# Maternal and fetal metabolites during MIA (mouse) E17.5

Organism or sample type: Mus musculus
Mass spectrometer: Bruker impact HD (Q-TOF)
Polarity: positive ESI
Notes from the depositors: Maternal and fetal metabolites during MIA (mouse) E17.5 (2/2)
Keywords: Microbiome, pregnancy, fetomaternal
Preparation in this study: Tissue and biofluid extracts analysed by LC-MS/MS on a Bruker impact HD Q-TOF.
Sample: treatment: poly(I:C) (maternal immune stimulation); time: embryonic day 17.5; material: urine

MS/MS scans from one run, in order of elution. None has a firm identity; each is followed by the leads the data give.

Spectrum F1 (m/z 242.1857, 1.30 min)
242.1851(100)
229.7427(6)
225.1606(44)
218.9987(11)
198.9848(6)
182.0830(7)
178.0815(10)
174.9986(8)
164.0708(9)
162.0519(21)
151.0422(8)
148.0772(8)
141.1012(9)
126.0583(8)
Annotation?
Ion formula probably C12H24N3O2+. This scan alone may not settle the call.

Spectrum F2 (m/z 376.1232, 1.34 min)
374.2686(10)
267.9949(10)
259.1137(9)
249.0734(20)
242.0274(10)
216.0600(11)
199.0539(11)
184.0703(15)
183.0652(100) "C9H11O4+"
172.0366(9)
165.0553(80) "C9H9O3+"
144.0735(10)
137.0592(20) "C8H9O2+"
131.0384(11)
Which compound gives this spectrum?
Ion formula probably C15H22NO10+. This scan alone may not settle the call. Estimated probability 0.78.

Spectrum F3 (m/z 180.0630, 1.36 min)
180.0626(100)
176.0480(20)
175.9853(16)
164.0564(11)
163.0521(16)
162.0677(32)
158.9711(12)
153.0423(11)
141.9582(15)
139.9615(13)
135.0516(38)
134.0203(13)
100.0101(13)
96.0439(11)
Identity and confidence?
Composition C7H11NNaO3+; not identified further. Another ion of the same compound would help confirm this. Much of the strong signal is not assigned to this ion.

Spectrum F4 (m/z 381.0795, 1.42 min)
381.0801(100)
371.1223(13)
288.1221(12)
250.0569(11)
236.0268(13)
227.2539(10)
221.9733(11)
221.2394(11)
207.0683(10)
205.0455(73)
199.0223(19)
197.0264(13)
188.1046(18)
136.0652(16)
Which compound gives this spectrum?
Ion formula probably C15H18NaO10+. Another ion of the same compound would help confirm this.

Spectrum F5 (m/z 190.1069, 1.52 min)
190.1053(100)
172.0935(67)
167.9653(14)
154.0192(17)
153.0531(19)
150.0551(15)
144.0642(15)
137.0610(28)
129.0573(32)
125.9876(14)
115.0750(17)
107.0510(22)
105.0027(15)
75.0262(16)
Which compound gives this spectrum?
Neutral losses: C2H6O to 144.0642, C2H5NO2 to 115.0750.

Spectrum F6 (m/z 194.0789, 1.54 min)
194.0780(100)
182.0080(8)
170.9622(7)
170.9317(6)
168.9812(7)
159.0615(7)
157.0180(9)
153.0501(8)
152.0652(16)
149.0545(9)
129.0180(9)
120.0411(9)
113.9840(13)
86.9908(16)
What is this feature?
Ion formula probably C8H13NNaO3+. Another ion of the same compound would help confirm this.

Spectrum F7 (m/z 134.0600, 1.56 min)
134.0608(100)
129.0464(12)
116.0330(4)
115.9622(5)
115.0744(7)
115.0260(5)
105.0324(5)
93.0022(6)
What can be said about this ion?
Composition C8H8NO+; not identified further. This scan alone may not settle the call.

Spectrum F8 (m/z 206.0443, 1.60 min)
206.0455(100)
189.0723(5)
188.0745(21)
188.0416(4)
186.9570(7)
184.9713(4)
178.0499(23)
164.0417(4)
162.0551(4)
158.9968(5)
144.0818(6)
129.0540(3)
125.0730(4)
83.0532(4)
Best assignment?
C10H8NO4+; most likely C10H7NO4 as [M+H]+. No structure assigned.

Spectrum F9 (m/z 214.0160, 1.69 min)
214.0155(15) "C8H8NO4S+ (precursor)"
198.1149(6)
197.1550(6)
182.0576(7)
169.0125(6)
162.0050(10)
158.0003(8)
155.0702(6)
151.0746(6)
135.0678(8)
134.0606(100) "C8H8NO+ (SO3 lost)"
133.0522(7)
106.0470(9)
90.9469(6)
What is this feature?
C8H8NO4S+; most likely C8H7NO4S as [M+H]+. No structure assigned. This scan alone may not settle the call. Estimated probability 0.90.
Ranked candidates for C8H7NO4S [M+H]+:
0.30 Indoxyl sulfate, O=S(=O)(O)Oc1c[nH]c2ccccc12
0.70 none of these

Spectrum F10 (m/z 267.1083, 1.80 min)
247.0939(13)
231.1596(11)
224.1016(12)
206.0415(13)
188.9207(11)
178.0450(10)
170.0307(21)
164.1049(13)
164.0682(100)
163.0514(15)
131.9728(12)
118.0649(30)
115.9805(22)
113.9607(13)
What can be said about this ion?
Neutral losses: HNCO to 224.1016. Fragments with one fitting formula: 118.0649 C8H8N+.

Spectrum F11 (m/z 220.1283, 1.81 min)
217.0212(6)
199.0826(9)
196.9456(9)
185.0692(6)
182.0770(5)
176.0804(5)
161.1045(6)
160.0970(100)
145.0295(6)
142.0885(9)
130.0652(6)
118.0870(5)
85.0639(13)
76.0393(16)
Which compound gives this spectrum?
Fragments with one fitting formula: 76.0393 C2H6NO2+.

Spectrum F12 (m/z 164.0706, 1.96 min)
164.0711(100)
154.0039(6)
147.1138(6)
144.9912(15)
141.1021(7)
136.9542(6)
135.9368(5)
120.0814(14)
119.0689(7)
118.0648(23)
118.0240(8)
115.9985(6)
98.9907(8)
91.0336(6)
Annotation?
C9H10NO2+; most likely C9H9NO2 as [M+H]+. No structure assigned.

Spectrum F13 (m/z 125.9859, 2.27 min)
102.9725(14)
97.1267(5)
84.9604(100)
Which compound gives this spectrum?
Likely inorganic or metal-containing ion. This scan alone may not settle the call. Estimated probability 0.64.

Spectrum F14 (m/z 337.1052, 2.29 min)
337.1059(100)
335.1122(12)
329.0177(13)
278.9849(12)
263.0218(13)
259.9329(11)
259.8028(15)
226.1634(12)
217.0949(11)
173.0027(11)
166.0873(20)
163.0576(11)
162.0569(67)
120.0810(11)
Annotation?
Fragments with one fitting formula: 120.0810 C8H10N+.

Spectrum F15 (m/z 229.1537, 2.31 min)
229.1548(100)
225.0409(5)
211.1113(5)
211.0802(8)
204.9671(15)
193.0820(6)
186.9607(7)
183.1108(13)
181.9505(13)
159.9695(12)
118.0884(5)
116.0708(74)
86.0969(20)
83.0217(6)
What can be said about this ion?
Neutral losses: C2H6O to 183.1108. Fragments with one fitting formula: 116.0708 C5H10NO2+, 86.0969 C5H12N+.

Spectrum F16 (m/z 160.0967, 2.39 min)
160.0977(98) "C7H14NO3+ (precursor)"
152.0845(6)
145.9854(6)
145.0244(7)
144.0815(10)
143.9960(6)
142.9610(7)
142.0779(10)
141.9588(27)
113.9662(10)
97.9703(15)
86.0695(12)
85.0648(52) "C5H9O+ (C2H5NO2 lost)"
76.0392(100) "C2H6NO2+ (C5H8O lost)"
What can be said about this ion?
C7H14NO3+; most likely C7H13NO3 as [M+H]+. No structure assigned. This scan alone may not settle the call. Estimated probability 0.86.

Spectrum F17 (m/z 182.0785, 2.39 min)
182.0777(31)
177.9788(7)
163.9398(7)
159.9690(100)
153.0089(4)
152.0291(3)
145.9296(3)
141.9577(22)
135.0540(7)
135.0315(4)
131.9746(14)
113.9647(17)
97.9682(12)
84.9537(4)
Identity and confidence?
Likely inorganic or metal-containing ion. Estimated probability 0.80.

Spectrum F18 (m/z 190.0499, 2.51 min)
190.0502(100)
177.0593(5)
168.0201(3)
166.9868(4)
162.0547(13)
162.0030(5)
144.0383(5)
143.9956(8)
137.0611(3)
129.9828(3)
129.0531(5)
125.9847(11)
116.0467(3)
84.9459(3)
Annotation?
C10H8NO3+; most likely C10H7NO3 as [M+H]+. No structure assigned.

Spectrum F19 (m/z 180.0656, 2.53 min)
180.0634(37) "C9H10NO3+ (precursor)"
175.9900(2)
175.9527(3)
162.0568(4)
161.0929(4)
157.9716(5)
150.0138(4)
136.9839(2)
134.9852(3)
106.0357(11)
105.0332(100) "C7H5O+ (C2H5NO2 lost)"
Identity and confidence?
Composition C9H10NO3+; not identified further. Class: Benzene and substituted derivatives. This scan alone may not settle the call. Estimated probability 0.96.

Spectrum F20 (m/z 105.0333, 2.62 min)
105.0330(100) "C7H5O+ (precursor)"
102.0170(4)
95.0359(4)
89.1119(5)
77.0398(21) "C6H5+ (CO lost)"
77.0254(5)
Which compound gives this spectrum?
Ion formula probably C7H5O+. May be an in-source fragment. Estimated probability 0.72.

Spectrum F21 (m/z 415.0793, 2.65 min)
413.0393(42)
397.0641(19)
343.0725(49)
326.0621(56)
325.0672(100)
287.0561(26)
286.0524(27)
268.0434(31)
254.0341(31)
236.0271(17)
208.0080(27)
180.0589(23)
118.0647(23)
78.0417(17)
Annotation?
Ranked ion formulas (unconfirmed): C16H19N2O9S+, score 0.26.

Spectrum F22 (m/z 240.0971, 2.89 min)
208.0482(5)
198.0532(2)
182.0708(3)
181.0679(11)
180.0651(100) "C9H10NO3+ (CH4N2O lost)"
162.0538(3)
161.1013(2)
140.0712(2)
106.0376(7)
105.0336(73) "C7H5O+"
95.0506(2)
What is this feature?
Ion formula probably C10H14N3O4+. Estimated probability 0.58.
Ranked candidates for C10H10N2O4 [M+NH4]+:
0.13 NC(=O)OC(=O)CNC(=O)c1ccccc1 (in silico)
0.87 none of these

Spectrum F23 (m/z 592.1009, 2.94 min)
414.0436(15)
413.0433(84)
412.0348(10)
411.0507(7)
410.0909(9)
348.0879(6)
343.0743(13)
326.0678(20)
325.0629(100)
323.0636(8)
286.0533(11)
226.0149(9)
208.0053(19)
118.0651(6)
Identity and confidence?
Neutral losses: C6H12O6 to 412.0348. Fragments with one fitting formula: 118.0651 C8H8N+. Ranked ion formulas (unconfirmed): C22H26NO16S+, score 0.13.

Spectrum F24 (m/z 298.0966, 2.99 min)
298.0966(49) "C11H16N5O3S+ (precursor)"
163.0419(3)
137.0640(5)
136.0617(100) "C5H6N5+"
Annotation?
Tentatively 5'-methylthioadenosine, CSCC1OC(n2cnc3c(N)ncnc32)C(O)C1O (C11H15N5O3S, [M+H]+). Class: 5'-deoxyribonucleosides. Estimated probability 0.51.
Ranked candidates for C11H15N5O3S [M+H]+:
0.51 5'-methylthioadenosine, CSCC1OC(n2cnc3c(N)ncnc32)C(O)C1O
0.49 none of these

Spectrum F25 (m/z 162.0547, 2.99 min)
162.0545(100) "C9H8NO2+ (precursor)"
150.0358(2)
144.0425(3)
140.0424(3)
135.0634(2)
134.9341(1)
134.0579(14)
118.0651(1)
116.0454(1)
116.0052(2)
105.0336(38) "C7H5O+ (C2H3NO lost)"
105.0118(3)
84.9605(1)
What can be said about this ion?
Tentatively Hippuric acid, O=C(O)CNC(=O)c1ccccc1 (C9H9NO3, [M+H-H2O]+). Another ion of the same compound would help confirm this. Estimated probability 0.53.

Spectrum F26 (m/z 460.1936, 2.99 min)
460.1916(32) "C20H26N7O6+ (precursor)"
331.1454(4)
314.1398(19)
313.1403(100)
283.1100(3)
281.1049(8)
281.0613(3)
280.0540(3)
278.0972(3)
194.1016(6) "C7H16NO5+"
180.0871(24)
166.0748(4)
163.0634(5)
152.0592(3)
Which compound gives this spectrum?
Likely 5-methyltetrahydrofolic acid, CN1c2c(nc(N)[nH]c2=O)NCC1CNc1ccc(C(=O)NC(CCC(=O)O)C(=O)O)cc1 (C20H25N7O6, [M+H]+). Class: Pteridines and derivatives. Estimated probability 0.74.
Ranked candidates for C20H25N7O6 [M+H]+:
0.74 5-methyltetrahydrofolic acid, CN1c2c(nc(N)[nH]c2=O)NCC1CNc1ccc(C(=O)NC(CCC(=O)O)C(=O)O)cc1
0.26 none of these

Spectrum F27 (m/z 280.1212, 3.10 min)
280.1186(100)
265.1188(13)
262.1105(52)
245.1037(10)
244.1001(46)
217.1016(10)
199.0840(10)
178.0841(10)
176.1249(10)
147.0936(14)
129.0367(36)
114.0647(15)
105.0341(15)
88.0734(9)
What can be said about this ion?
Neutral losses: H2O to 262.1105, 2 H2O to 244.1001. Ranked ion formulas (unconfirmed): C11H22NO5S+, score 0.22.

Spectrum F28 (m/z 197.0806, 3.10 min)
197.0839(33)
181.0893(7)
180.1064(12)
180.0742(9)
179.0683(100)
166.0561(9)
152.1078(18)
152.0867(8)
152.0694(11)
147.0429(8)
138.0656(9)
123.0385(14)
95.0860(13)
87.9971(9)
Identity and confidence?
C10H13O4+; most likely C10H12O4 as [M+H]+. No structure assigned.

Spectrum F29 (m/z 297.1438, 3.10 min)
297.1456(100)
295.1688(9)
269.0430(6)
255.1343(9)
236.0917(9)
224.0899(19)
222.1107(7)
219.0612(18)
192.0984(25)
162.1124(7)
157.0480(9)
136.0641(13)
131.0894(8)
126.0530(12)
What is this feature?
Ion formula probably C14H21N2O5+. The call may need more than this one scan.
